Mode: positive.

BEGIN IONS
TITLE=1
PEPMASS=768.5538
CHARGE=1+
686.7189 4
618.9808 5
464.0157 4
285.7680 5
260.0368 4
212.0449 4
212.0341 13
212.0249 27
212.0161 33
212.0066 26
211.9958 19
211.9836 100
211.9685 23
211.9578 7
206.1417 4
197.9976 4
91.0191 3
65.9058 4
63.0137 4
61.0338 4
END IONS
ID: Tentative composition C43H79NO8P+. RT 1.2 min.

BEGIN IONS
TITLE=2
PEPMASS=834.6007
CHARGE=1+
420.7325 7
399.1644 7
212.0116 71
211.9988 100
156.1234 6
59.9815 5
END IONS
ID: Tentatively the lipid PC 40:6 (C48H84NO8P, [M+H]+). RT 1.7 min.
Assigned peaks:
- 212.0116: C8H7NO4P+

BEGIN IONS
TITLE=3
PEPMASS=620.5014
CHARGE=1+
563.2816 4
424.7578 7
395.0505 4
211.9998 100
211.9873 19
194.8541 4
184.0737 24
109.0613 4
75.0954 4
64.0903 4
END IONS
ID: Tentative composition C34H71NO6P+. RT 2.0 min.

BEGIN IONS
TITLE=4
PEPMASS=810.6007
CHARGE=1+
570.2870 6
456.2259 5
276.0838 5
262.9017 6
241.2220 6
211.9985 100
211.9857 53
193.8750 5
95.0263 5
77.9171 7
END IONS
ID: Ion C46H85NO8P+, likely [M+H]+ of C46H84NO8P; structure open. RT 2.2 min.
Assigned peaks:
- 276.0838: C7H19NO8P+

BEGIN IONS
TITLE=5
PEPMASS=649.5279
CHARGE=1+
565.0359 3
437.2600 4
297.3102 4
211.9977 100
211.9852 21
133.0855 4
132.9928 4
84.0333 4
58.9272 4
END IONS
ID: Ranked ion formulas (unconfirmed): C35H74N2O6P+ (score 0.22, explains 42%). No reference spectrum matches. RT 2.2 min.

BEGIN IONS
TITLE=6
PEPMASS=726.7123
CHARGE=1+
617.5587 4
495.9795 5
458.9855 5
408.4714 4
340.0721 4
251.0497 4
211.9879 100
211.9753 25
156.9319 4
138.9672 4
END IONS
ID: Tentative composition C49H92NO2+. Some main peaks are unassigned, so the spectrum may be mixed. RT 3.0 min.

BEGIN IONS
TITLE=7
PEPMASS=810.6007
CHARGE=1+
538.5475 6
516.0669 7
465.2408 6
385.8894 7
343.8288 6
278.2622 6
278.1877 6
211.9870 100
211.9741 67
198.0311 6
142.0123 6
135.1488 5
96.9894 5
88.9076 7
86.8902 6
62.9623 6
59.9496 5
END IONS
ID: Probably PC 38:4, C46H84NO8P, as [M+H]+. RT 3.4 min.
Assigned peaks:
- 278.1877: C13H29NO3P+
- 211.9870: C8H5O5P+•
- 198.0311: C8H9NO3P+

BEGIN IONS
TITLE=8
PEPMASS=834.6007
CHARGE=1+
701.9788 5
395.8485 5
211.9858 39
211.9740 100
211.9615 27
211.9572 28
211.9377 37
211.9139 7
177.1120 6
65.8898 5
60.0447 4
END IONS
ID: Tentatively the lipid PC 40:6 (C48H84NO8P, [M+H]+). RT 4.1 min.

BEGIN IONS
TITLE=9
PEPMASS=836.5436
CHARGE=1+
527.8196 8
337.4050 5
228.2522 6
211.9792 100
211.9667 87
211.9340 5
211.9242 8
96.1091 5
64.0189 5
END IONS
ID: Tentative composition C46H79NO10P+. RT 4.2 min.

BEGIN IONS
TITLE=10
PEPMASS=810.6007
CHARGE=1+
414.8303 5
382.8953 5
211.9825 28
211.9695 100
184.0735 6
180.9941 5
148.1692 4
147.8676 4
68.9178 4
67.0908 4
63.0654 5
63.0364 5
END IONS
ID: Tentative composition C46H85NO8P+. RT 4.2 min.

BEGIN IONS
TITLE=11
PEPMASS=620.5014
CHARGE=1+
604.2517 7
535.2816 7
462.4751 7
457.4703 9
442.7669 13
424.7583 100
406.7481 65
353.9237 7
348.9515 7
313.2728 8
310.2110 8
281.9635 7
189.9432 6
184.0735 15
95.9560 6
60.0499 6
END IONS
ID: Tentative composition C34H71NO6P+. A better scan would help confirm this. Some main peaks are unassigned, so the spectrum may be mixed. RT 4.6 min.

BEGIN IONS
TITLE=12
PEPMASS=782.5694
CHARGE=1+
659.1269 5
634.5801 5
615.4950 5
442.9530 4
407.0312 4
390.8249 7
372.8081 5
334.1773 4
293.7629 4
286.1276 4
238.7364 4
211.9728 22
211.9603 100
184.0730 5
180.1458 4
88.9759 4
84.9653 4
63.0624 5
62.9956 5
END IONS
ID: Tentative composition C44H81NO8P+. RT 5.5 min.

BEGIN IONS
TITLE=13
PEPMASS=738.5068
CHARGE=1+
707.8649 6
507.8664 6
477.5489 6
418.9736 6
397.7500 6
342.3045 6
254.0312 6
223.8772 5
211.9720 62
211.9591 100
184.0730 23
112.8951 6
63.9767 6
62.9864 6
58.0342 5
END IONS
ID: Ranked ion formulas (unconfirmed): C41H73NO8P+ (score 0.45, explains 49%). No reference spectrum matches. RT 5.6 min.

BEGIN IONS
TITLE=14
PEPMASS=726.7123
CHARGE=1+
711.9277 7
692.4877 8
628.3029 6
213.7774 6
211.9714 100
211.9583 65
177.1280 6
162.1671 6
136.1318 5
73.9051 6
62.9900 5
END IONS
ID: Tentative composition C49H92NO2+. Some main peaks are unassigned, so the spectrum may be mixed. RT 5.8 min.

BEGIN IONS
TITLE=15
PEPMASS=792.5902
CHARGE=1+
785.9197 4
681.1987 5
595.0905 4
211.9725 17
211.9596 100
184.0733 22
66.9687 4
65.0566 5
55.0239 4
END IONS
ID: Tentative composition C46H83NO7P+. Some main peaks are unassigned, so the spectrum may be mixed. RT 5.9 min.

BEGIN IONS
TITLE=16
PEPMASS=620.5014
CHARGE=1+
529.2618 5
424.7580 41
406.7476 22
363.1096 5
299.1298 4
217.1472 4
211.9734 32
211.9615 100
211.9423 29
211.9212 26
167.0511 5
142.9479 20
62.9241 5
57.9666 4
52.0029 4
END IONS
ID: Reads as inorganic or metal-containing ion. RT 6.0 min.

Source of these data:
Organism: Saccharomyces cerevisiae
Mass spectrometer: Q Exactive
Sample: method: LC-MS PRM, Q Exactive HF, C18 reverse phase; material: yeast lipid extract spiked with target lipid standards
Data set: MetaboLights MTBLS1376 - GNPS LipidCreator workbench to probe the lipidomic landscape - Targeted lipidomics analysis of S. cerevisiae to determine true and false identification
